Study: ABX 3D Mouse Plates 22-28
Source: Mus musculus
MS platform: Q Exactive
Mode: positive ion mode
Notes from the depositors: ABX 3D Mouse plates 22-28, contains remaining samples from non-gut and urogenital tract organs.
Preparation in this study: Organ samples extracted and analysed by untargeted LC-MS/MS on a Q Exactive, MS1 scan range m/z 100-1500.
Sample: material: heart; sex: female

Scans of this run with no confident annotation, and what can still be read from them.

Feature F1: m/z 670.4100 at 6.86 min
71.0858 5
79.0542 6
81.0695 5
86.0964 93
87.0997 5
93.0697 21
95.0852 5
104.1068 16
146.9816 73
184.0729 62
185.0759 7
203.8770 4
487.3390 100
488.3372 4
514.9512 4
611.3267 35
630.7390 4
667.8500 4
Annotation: Small ions: 104.1068 C5H14NO+, 95.0852 C7H11+, 93.0697 C7H9+, 86.0964 C5H12N+, 79.0542 C6H7+.

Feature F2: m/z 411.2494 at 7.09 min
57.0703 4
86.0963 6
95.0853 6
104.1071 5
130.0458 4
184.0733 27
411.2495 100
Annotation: Small ions: 104.1071 C5H14NO+, 95.0853 C7H11+, 86.0963 C5H12N+, 57.0703 C4H9+.

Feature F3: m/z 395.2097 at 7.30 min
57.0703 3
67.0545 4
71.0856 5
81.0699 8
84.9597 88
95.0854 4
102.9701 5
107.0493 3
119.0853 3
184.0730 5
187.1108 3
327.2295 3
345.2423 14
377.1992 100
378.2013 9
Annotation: Precursor loses H2O to 377.1992. Small ions: 81.0699 C6H9+, 71.0856 C5H11+.

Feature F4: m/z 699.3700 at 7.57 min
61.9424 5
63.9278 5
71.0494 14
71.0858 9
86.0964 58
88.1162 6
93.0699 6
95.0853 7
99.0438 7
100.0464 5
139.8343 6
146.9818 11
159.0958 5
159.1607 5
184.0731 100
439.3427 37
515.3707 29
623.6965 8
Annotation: Small ions: 99.0438 C5H7O2+, 95.0853 C7H11+, 86.0964 C5H12N+, 71.0858 C5H11+, 71.0494 C4H7O+.

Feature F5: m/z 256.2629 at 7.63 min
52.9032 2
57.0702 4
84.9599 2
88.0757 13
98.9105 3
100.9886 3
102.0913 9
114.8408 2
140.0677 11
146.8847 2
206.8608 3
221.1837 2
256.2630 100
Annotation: The ion is C16H34NO+. This scan alone may not settle the call.

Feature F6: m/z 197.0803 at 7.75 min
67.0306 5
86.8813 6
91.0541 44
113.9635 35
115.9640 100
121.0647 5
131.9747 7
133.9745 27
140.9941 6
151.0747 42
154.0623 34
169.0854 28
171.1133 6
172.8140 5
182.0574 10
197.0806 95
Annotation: Precursor loses CO to 169.0854, CH2O2 to 151.0747. Ion formula probably C10H13O4+. This scan alone may not settle the call.

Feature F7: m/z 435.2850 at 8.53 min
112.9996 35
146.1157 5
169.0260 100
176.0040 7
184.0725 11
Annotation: Formula candidates: C22H44O6P+ (79% of fragment height).

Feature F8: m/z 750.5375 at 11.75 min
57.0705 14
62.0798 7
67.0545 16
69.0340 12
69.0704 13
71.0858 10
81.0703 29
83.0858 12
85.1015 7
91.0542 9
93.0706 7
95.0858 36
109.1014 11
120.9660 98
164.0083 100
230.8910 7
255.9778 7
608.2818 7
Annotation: Likely the lipid PE O-36:3 (C41H78NO7P, [M+Na]+).

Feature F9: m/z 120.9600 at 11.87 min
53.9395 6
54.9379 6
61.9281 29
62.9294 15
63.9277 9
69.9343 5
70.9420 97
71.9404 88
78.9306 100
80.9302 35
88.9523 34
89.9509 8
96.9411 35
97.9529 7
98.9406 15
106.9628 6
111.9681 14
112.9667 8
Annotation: Reads as inorganic or metal-containing ion.

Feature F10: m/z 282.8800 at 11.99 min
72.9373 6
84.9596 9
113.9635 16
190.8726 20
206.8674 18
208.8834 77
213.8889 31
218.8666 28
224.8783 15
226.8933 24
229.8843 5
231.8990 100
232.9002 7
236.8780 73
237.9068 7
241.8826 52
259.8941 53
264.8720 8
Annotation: Reads as inorganic or metal-containing ion.
